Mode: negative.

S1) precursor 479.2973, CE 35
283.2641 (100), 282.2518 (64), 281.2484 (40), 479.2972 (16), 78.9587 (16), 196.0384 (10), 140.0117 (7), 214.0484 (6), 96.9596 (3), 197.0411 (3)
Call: A weak lead: LPE 18:1, C23H46NO7P, [M-H]-. The selected precursor is its M+1 isotope peak. Elutes at 11.7 min.

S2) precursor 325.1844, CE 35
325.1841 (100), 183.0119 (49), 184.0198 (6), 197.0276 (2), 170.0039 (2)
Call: Tentatively 4-dodecan-6-ylbenzenesulfonic acid, CCCCCCC(CCCCC)c1ccc(S(=O)(=O)O)cc1 or a related isomer (C18H30O3S, [M-H]-). Likely class: Benzene and substituted derivatives. Elutes at 11.7 min.
Possible structures for C18H30O3S [M-H]- (probability): 4-dodecan-3-ylbenzenesulfonic acid, CCCCCCCCCC(CC)c1ccc(S(=O)(=O)O)cc1: 30%; 4-dodecan-2-ylbenzenesulfonic acid, CCCCCCCCCCC(C)c1ccc(S(=O)(=O)O)cc1: 9%; 4-dodecan-6-ylbenzenesulfonic acid, CCCCCCC(CCCCC)c1ccc(S(=O)(=O)O)cc1: 3%; 4-(4,6,8-trimethylnonan-3-yl)benzenesulfonic acid, CCC(c1ccc(S(=O)(=O)O)cc1)C(C)CC(C)CC(C)C: 3%; something else: 55%
Annotated peaks: 183.0119 C8H7O3S-; 184.0198 C8H8O3S-•; 197.0276 C9H9O3S-; 325.1841 C18H29O3S- (precursor)

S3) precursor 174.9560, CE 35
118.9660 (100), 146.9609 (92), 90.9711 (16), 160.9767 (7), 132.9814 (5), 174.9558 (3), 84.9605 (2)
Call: Likely calcium adduct ion: CaC3H3O6-. Elutes at 11.7 min.

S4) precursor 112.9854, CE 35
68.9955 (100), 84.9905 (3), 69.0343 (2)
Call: [M-H]- of C2HF3O2, probably Trifluoroacetic acid, O=C(O)C(F)(F)F. Likely class: Carboxylic acids and derivatives. Elutes at 11.7 min.
Possible structures for C2HF3O2 [M-H]- (probability): Trifluoroacetic acid, O=C(O)C(F)(F)F: 81%; something else: 19%
Annotated peaks: 68.9955 CF3- loss of CO2

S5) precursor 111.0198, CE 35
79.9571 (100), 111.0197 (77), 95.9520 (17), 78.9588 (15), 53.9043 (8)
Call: Reads as inorganic or metal-containing ion. Elutes at 11.7 min.

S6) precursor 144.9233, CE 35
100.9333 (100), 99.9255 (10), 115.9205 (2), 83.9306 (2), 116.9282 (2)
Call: Reads as inorganic or metal-containing ion. Elutes at 11.7 min.

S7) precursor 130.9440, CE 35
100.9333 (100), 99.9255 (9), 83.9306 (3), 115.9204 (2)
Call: Reads as inorganic or metal-containing ion. Elutes at 11.7 min.

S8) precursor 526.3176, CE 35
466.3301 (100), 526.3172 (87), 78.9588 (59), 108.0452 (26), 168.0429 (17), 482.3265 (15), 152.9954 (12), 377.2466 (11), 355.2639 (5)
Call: Composition C31H44NO6-; not identified further. This scan alone may not settle the call. The spectrum may be mixed. Elutes at 11.7 min.

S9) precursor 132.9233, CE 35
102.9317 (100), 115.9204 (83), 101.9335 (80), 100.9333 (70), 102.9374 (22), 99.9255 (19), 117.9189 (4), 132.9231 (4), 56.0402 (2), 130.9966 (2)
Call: Reads as inorganic or metal-containing ion. Elutes at 11.7 min.

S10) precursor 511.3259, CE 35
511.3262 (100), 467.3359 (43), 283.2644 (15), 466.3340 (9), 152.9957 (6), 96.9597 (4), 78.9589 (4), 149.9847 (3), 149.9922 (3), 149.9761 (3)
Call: Composition C31H44NO5-; not identified further. The selected precursor is its M+1 isotope peak. Elutes at 11.7 min.

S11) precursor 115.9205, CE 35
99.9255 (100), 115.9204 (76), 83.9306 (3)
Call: Reads as inorganic or metal-containing ion. This scan alone may not settle the call. Elutes at 11.7 min.

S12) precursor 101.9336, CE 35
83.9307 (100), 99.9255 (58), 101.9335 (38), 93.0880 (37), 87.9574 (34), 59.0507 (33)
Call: Reads as inorganic or metal-containing ion. Elutes at 11.7 min.

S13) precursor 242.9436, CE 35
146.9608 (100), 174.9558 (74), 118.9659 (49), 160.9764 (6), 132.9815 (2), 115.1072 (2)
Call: Reads as inorganic or metal-containing ion. Elutes at 11.7 min.

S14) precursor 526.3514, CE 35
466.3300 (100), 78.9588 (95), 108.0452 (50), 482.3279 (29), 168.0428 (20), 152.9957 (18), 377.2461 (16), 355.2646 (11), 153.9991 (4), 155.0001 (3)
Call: A weak lead: LPC O-16:0, C24H52NO6P, [M+HCOO]-. The spectrum may be mixed. Elutes at 11.7 min.
Annotated peaks: 78.9588 O3P-; 108.0452 C6H6NO-; 152.9957 C3H6O5P-; 168.0428 C4H11NO4P-; 377.2461 C19H38O5P-; 466.3300 C23H49NO6P- loss of C2H4O2

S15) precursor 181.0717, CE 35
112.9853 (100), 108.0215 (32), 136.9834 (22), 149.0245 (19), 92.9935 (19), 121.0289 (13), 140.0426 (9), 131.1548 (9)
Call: Tentative composition C6H13O6-. Some main peaks are unassigned, so the spectrum may be mixed. Elutes at 11.7 min.

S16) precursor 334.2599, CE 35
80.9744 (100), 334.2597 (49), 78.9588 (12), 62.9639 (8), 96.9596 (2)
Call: Likely formula C18H39O3P ([M-H]-, ion C18H38O3P-). The selected precursor is its M+1 isotope peak. Elutes at 11.7 min.

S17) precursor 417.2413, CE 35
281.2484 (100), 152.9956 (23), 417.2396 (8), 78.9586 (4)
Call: Tentatively CPA(18:1(9Z)/0:0), CCCCCCCCC=CCCCCCCCC(=O)OCC1COP(=O)(O)O1 or a related isomer (C21H39O6P, [M-H]-). Likely class: Glycerophospholipids. Elutes at 11.8 min.
Possible structures for C21H39O6P [M-H]- (probability): CPA(18:1(9Z)/0:0), CCCCCCCCC=CCCCCCCCC(=O)OCC1COP(=O)(O)O1: 66%; something else: 34%
Annotated peaks: 152.9956 C3H6O5P-; 281.2484 C18H33O2-; 417.2396 C21H38O6P- (precursor)

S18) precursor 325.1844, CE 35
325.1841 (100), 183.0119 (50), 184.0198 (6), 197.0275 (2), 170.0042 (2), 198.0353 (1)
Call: Tentatively 4-dodecan-6-ylbenzenesulfonic acid, CCCCCCC(CCCCC)c1ccc(S(=O)(=O)O)cc1 or a related isomer (C18H30O3S, [M-H]-). Likely class: Benzene and substituted derivatives. Elutes at 11.8 min.
Possible structures for C18H30O3S [M-H]- (probability): 4-dodecan-3-ylbenzenesulfonic acid, CCCCCCCCCC(CC)c1ccc(S(=O)(=O)O)cc1: 30%; 4-dodecan-2-ylbenzenesulfonic acid, CCCCCCCCCCC(C)c1ccc(S(=O)(=O)O)cc1: 9%; 4-dodecan-6-ylbenzenesulfonic acid, CCCCCCC(CCCCC)c1ccc(S(=O)(=O)O)cc1: 3%; 4-(4,6,8-trimethylnonan-3-yl)benzenesulfonic acid, CCC(c1ccc(S(=O)(=O)O)cc1)C(C)CC(C)CC(C)C: 3%; something else: 55%
Annotated peaks: 183.0119 C8H7O3S-; 184.0198 C8H8O3S-•; 197.0275 C9H9O3S-; 325.1841 C18H29O3S- (precursor)

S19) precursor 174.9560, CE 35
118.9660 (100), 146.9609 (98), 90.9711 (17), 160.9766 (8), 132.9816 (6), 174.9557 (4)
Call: Likely calcium adduct ion: CaC3H3O6-. Elutes at 11.8 min.

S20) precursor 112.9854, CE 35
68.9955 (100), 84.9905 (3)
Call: Tentatively Trifluoroacetic acid, O=C(O)C(F)(F)F (C2HF3O2, [M-H]-). Elutes at 11.8 min.
Possible structures for C2HF3O2 [M-H]- (probability): Trifluoroacetic acid, O=C(O)C(F)(F)F: 60%; something else: 40%
Annotated peaks: 68.9955 CF3- loss of CO2

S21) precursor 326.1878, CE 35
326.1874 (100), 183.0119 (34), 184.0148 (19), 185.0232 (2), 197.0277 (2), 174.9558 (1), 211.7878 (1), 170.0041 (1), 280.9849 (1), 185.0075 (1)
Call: Tentatively 4-dodecan-6-ylbenzenesulfonic acid, CCCCCCC(CCCCC)c1ccc(S(=O)(=O)O)cc1 or a related isomer (C18H30O3S, [M-H]-). Likely class: Benzene and substituted derivatives. The selected precursor is its M+1 isotope peak. Elutes at 11.8 min.

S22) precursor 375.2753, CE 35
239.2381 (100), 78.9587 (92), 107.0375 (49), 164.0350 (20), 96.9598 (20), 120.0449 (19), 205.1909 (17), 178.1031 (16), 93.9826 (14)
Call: Tentative composition C20H39O6-. Some main peaks are unassigned, so the spectrum may be mixed. Elutes at 11.8 min.

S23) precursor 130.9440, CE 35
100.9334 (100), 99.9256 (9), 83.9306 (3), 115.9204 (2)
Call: Reads as inorganic or metal-containing ion. Elutes at 11.8 min.

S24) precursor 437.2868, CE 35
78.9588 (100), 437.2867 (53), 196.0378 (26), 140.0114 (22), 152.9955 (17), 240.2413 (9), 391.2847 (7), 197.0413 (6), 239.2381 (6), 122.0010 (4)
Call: Composition C21H43NO6P-; not identified further. Likely class: Glycerophospholipids. The selected precursor is its M+1 isotope peak. Elutes at 11.8 min.

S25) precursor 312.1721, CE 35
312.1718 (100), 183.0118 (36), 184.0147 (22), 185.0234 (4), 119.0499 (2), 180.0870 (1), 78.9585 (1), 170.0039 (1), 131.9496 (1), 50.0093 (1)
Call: Likely formula C17H28O3S ([M-H]-, ion C17H27O3S-). The selected precursor is its M+1 isotope peak. Elutes at 11.8 min.

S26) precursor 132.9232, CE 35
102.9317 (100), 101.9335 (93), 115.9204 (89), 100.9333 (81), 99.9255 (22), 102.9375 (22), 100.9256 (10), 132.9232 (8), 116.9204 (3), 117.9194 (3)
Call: Reads as inorganic or metal-containing ion. Elutes at 11.8 min.

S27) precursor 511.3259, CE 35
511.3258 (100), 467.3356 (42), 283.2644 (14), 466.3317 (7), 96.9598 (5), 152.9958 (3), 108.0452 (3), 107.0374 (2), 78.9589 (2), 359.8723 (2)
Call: Composition C31H44NO5-; not identified further. The selected precursor is its M+1 isotope peak. Elutes at 11.8 min.

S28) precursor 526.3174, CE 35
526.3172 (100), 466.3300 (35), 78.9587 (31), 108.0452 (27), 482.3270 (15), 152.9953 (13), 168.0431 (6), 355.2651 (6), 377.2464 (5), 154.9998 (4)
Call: Composition C31H44NO6-; not identified further. Elutes at 11.8 min.

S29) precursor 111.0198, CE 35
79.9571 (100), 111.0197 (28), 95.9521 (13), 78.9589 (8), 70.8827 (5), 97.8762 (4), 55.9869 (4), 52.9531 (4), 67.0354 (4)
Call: Reads as inorganic or metal-containing ion. The spectrum may be mixed. Elutes at 11.8 min.

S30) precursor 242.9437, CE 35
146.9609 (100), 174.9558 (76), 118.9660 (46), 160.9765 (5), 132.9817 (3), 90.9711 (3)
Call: Reads as inorganic or metal-containing ion. Elutes at 11.8 min.

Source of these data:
Organism or sample type: Homo sapiens
Mass spectrometer: Thermo Fusion Tribrid Orbitrap
Clinical group: ulcerative colitis
Material: colon biopsy
Treatment: after FMT-AID
Sample: factor: Post-FMT; chromatography: Reversed phase; ACQUITY UPLC CSH C18 (100 x 1 mm, 1.7 um)
Project: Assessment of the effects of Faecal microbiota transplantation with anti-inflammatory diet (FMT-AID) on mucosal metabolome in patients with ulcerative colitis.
